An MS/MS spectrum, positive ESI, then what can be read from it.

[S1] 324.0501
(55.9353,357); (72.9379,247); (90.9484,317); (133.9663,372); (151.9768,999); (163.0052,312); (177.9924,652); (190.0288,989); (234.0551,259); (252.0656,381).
Probably not a sample metabolite as such: iron adduct ion, FeC10H20O8+. Elutes at 0.3 min.

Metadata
Source: Botrytis cinerea
Mass spectrometer: Q Exactive Plus
Preparation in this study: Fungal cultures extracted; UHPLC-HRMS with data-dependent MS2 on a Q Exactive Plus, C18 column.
Method: UHPLC-HRMS ddMS2 C18 Q Exactive Plus
Title: environmental fungi dataset 01
